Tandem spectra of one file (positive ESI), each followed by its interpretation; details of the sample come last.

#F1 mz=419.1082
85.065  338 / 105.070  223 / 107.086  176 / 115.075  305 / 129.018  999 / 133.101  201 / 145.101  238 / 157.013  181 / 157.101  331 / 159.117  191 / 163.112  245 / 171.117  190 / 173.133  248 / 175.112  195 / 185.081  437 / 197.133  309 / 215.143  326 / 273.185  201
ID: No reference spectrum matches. Ranked ion formulas (unconfirmed): C15H25NaO10P+, score 0.18; C19H19N2O9+, score 0.17. By mass alone: 173.133 C13H17+, 171.117 C13H15+, 163.112 C11H15O+, 159.117 C12H15+, 157.101 C12H13+, 157.013 C6H5O5+, 145.101 C11H13+, 133.101 C10H13+, 129.018 C5H5O4+, 115.075 C6H11O2+, 107.086 C8H11+, 105.070 C8H9+, 85.065 C5H9O+. Elutes at 597 s.

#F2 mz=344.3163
81.070  106 C6H9+ / 88.076  999 C4H10NO+ / 93.070  175 C7H9+ / 95.086  134 C7H11+ / 103.075  103 C5H11O2+ / 106.086  256 C4H12NO2+ / 107.086  91 C8H11+ / 109.065  75 C7H9O+ / 109.101  101 C8H13+ / 111.081  67 C7H11O+ / 121.101  84 / 123.117  71 C9H15+ / 133.101  68 C10H13+ / 159.117  67 C12H15+ / 189.127  82 / 193.123  81 / 283.264  468 C18H35O2+ / 327.199  370
ID: Best ion formula, uncertain: C20H42NO3+. (p = 0.57). Elutes at 603 s.
Candidates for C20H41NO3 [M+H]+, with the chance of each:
  N,N-bis(2-hydroxyethyl)hexadecanamide, CCCCCCCCCCCCCCCC(=O)N(CCO)CCO: 0.20
  other: 0.80

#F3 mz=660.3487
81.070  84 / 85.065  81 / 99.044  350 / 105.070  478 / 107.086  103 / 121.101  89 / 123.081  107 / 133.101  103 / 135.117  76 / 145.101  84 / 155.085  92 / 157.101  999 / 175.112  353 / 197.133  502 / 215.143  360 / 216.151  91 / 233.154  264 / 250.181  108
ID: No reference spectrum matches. No formula scored well. By mass alone: 157.101 C12H13+, 155.085 C12H11+, 145.101 C11H13+, 135.117 C10H15+, 133.101 C10H13+, 107.086 C8H11+, 105.070 C8H9+, 99.044 C5H7O2+, 85.065 C5H9O+, 81.070 C6H9+. Elutes at 729 s.

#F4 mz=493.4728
81.070  31 / 83.086  17 / 95.086  41 C7H11+ / 109.101  56 C8H13+ / 119.085  14 / 137.096  14 / 154.123  194 C9H16NO+ / 155.126  87 / 172.133  272 C9H18NO2+ / 173.137  110 / 210.185  999 C13H24NO+ / 227.212  161 C13H27N2O+ / 357.147  113 / 358.148  15 / 457.424  16 / 458.405  23 / 475.434  50 / 476.445  19
ID: Best ion formula, uncertain: C31H61N2O2+. A better scan would help confirm this. (p = 0.76). Elutes at 768 s.

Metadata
Source given for the study: environmental samples
Mass spectrometer: Q Exactive
Study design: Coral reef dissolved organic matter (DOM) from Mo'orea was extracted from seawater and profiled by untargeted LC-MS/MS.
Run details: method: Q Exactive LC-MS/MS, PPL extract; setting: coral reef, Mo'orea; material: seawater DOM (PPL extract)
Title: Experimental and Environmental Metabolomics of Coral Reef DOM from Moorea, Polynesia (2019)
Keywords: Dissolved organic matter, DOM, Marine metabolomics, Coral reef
